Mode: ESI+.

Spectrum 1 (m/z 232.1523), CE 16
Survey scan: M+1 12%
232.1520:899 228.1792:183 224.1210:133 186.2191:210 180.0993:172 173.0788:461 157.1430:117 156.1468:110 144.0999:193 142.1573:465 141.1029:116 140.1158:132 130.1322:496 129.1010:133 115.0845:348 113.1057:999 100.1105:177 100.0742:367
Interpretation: Best ion formula, uncertain: C11H22NO4+. A better scan would help confirm this. tR 5.4 min.

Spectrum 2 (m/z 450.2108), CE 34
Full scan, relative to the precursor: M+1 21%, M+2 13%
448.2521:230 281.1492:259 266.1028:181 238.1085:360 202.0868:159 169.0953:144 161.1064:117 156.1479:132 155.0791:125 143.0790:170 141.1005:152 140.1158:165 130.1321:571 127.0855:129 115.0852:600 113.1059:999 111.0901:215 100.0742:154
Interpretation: Fragments with one fitting formula: 156.1479 C8H18N3+, 130.1321 C6H16N3+, 115.0852 C5H11N2O+, 113.1059 C6H13N2+, 111.0901 C6H11N2+. Tentative formulas, best first: C24H28N5O4+, score 0.20. tR 5.3 min.

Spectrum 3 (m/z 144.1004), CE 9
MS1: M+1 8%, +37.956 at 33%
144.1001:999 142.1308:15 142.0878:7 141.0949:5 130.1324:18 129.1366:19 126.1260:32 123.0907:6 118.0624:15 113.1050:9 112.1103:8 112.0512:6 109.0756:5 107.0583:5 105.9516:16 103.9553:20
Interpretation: Best ion formula, uncertain: C7H14NO2+. A better scan would help confirm this. tR 5.4 min.

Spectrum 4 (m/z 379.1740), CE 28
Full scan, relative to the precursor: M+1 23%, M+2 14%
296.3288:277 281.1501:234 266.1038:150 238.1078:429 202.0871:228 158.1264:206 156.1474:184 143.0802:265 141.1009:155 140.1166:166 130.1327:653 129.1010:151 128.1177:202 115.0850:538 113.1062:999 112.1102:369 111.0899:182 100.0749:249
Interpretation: Fragments with one fitting formula: 156.1474 C8H18N3+, 143.0802 C6H11N2O2+, 140.1166 C7H14N3+, 130.1327 C6H16N3+, 115.0850 C5H11N2O+, 113.1062 C6H13N2+, 111.0899 C6H11N2+. Tentative formulas, best first: C21H23N4O3+, score 0.27. tR 5.4 min.

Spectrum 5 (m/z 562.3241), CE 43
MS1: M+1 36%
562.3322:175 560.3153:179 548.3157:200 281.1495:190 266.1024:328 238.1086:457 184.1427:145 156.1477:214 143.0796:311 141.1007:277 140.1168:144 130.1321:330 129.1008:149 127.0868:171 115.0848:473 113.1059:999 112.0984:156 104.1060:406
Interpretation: Best ion formula, uncertain: C26H54KNO7P+. Another ion of the same compound would help confirm this. tR 5.2 min.

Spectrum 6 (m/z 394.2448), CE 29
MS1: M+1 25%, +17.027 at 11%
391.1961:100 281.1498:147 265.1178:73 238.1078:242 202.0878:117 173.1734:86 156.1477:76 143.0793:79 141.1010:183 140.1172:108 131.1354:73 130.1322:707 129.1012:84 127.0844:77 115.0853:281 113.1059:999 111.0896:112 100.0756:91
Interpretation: Fragments with one fitting formula: 156.1477 C8H18N3+, 130.1322 C6H16N3+, 115.0853 C5H11N2O+, 113.1059 C6H13N2+, 100.0756 C5H10NO+. Tentative formulas, best first: C24H32N3O2+, score 0.09. tR 5.4 min.

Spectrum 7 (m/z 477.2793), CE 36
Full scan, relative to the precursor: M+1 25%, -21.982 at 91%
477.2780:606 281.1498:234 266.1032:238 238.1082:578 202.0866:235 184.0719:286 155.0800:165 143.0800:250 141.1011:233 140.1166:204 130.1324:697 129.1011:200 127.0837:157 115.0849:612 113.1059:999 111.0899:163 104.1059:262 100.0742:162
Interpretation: Fragments with one fitting formula: 143.0800 C6H11N2O2+, 140.1166 C7H14N3+, 130.1324 C6H16N3+, 115.0849 C5H11N2O+, 113.1059 C6H13N2+, 111.0899 C6H11N2+, 104.1059 C5H14NO+. Commonly read as 104.1059 (choline), though other structures fit. Tentative formulas, best first: C26H38N4NaO3+, score 0.09. tR 5.2 min.

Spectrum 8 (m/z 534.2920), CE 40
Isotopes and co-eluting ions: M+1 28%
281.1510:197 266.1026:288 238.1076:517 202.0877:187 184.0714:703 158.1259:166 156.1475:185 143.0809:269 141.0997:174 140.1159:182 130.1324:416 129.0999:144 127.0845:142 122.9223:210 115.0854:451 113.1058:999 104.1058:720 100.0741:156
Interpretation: Best ion formula, uncertain: C24H50KNO7P+. Another ion of the same compound would help confirm this. tR 5.2 min.

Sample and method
Source: Homo sapiens
MS platform: Agilent 6550 QTOF
Material: follicular fluid
Clinical group: unexplained infertility
Method: HILIC positive mode
This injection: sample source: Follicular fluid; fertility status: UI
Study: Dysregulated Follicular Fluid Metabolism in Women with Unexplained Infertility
